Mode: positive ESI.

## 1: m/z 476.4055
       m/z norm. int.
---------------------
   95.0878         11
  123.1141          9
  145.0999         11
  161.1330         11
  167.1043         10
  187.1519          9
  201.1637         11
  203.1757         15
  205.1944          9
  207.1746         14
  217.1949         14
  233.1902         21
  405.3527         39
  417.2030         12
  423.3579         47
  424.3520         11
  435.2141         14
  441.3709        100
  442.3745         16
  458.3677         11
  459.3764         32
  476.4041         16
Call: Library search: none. Formula: undetermined. Mass differences fit NH3 to 459.3764. Fragments with one fitting formula: 145.0999 C11H13+. Retention time: 615 s.

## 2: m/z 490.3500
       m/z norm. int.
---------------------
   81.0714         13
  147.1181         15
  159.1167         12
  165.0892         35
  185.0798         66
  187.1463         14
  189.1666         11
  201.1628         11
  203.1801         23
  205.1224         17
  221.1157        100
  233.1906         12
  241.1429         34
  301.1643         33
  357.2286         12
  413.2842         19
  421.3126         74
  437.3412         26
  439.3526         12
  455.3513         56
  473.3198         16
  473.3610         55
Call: Ion formula probably C29H48NO5+. Retention time: 610 s.

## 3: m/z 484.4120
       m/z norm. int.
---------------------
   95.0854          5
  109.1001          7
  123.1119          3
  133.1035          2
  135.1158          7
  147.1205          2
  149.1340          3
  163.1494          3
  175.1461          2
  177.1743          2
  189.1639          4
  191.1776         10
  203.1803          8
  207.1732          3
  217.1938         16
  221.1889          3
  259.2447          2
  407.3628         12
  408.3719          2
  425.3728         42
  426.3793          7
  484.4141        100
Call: Ion formula probably C32H54NO2+. Estimated probability 0.66. Retention time: 611 s.
Assigned peaks: 95.0854 C7H11+; 109.1001 C8H13+; 175.1461 C13H19+; 191.1776 C14H23+; 207.1732 C14H23O+; 217.1938 C16H25+; 221.1889 C15H25O+; 407.3628 C30H47+ (C2H7NO2 lost); 425.3728 C30H49O+ (C2H5NO lost); 484.4141 C32H54NO2+ precursor

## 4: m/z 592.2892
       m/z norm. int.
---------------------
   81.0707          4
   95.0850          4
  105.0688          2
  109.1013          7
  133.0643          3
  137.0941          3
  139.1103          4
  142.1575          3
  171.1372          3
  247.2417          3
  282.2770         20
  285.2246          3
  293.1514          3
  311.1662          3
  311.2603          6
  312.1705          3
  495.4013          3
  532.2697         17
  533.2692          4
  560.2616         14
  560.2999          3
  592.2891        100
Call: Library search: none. Formula: undetermined. Mass differences fit CH4O to 560.2616. Fragments with one fitting formula: 171.1372 C10H19O2+, 142.1575 C9H20N+, 105.0688 C8H9+, 95.0850 C7H11+. Retention time: 613 s.

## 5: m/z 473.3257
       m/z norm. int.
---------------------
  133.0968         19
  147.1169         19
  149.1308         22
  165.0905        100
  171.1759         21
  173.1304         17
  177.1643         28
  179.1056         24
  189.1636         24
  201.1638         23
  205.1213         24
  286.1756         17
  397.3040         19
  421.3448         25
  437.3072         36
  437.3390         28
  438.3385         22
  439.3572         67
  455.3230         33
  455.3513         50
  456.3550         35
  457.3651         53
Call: Ion formula probably C29H45O5+. Retention time: 614 s.

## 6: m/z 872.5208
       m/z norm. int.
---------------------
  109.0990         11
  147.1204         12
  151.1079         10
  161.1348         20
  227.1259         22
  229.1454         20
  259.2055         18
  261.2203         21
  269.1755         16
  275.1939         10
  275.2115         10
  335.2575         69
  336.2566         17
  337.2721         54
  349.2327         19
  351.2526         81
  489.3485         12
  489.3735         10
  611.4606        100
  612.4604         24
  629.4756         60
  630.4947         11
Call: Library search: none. Formula: undetermined. Retention time: 621 s.

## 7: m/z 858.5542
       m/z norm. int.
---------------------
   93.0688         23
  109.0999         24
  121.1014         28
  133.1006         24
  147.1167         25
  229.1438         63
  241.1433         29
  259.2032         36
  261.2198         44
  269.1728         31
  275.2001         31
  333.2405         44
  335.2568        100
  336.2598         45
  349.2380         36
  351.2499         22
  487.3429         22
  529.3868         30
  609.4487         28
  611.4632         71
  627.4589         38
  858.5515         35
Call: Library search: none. Formula: undetermined. Fragments with one fitting formula: 109.0999 C8H13+, 93.0688 C7H9+. Retention time: 619 s.

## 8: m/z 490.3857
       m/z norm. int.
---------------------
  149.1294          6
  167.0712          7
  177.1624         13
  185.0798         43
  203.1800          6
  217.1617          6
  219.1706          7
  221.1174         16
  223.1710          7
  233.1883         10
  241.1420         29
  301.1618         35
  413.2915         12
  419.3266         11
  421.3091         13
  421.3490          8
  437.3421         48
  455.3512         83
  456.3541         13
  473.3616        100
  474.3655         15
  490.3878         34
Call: Ion formula probably C30H52NO4+. This scan alone may not settle the call. Retention time: 620 s.

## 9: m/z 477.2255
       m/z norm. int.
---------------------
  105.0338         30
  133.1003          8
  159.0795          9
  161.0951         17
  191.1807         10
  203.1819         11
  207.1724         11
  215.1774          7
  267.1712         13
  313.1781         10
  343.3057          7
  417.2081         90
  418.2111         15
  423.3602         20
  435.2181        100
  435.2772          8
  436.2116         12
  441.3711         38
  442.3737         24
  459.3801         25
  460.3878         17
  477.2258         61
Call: The ion is C29H33O6+. May be an in-source fragment. Retention time: 610 s.

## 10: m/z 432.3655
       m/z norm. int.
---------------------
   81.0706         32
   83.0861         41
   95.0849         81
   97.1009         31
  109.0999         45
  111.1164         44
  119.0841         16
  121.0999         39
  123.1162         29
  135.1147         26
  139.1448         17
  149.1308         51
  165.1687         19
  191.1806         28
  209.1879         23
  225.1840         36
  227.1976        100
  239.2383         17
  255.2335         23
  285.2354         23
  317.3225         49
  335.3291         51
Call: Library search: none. Tentative formulas, best first: C24H50NO5+ (score 0.30, explains 61%). Fragments with one fitting formula: 123.1162 C9H15+, 119.0841 C9H11+, 111.1164 C8H15+, 109.0999 C8H13+, 97.1009 C7H13+, 95.0849 C7H11+. Retention time: 621 s.

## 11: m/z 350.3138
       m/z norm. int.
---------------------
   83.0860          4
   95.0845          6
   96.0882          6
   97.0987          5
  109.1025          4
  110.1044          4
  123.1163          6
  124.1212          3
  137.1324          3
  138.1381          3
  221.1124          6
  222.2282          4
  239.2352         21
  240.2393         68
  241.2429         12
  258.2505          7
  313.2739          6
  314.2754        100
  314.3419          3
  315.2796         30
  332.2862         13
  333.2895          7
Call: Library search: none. Formula: undetermined. Fragments with one fitting formula: 123.1163 C9H15+, 95.0845 C7H11+. Retention time: 613 s.

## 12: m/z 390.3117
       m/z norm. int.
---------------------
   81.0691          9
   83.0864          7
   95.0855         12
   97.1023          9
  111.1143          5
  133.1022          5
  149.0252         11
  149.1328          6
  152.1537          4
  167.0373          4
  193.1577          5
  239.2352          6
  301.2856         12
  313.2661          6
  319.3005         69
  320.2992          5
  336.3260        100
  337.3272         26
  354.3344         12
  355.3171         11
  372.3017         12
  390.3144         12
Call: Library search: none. Formula: undetermined. Mass differences fit HCl to 354.3344. Fragments with one fitting formula: 95.0855 C7H11+, 81.0691 C6H9+. Retention time: 614 s.

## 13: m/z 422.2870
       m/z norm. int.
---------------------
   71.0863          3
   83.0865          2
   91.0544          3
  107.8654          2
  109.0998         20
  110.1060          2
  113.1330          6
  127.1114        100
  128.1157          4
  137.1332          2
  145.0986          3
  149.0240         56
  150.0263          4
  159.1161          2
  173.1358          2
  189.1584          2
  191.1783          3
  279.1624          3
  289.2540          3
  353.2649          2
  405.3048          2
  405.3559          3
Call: Ion formula probably C24H40NO5+. Estimated probability 0.86. Retention time: 612 s.
Assigned peaks: 109.0998 C8H13+; 127.1114 C8H15O+

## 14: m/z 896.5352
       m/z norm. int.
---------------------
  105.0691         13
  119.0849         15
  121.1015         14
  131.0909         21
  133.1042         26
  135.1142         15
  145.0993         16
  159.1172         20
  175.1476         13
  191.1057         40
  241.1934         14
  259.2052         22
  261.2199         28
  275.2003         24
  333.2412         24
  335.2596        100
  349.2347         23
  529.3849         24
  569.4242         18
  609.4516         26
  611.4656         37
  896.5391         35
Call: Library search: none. Formula: undetermined. Fragments with one fitting formula: 145.0993 C11H13+, 119.0849 C9H11+, 105.0691 C8H9+. Retention time: 612 s.

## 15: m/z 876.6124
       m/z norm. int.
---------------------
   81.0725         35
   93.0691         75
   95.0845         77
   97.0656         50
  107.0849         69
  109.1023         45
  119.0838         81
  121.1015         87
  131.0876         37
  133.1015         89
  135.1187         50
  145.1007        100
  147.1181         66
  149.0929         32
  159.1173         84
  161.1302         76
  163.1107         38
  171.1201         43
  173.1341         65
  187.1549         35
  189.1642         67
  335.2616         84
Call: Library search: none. Formula: undetermined. Fragments with one fitting formula: 163.1107 C11H15O+, 145.1007 C11H13+, 119.0838 C9H11+, 107.0849 C8H11+, 95.0845 C7H11+, 93.0691 C7H9+. Retention time: 620 s.

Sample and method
Organism or sample type: Euphorbia lagascae
Acquired on: maXis
Preparation in this study: Frozen whole plants ground, extracted with ethyl acetate then acetonitrile under sonication, redissolved at 10 mg/ml in methanol/acetonitrile 3:7 with ammonium formate; qTOF maXis II, ESI positive, reverse phase C18.
Setting: botanical garden greenhouse
Extract: ethyl acetate then acetonitrile
Material: whole plant, pooled specimens
Method: LC-MS/MS reverse phase C18, ESI positive, qTOF maXis II
Title: Metabolomic profiles of 43 Euphorbia species
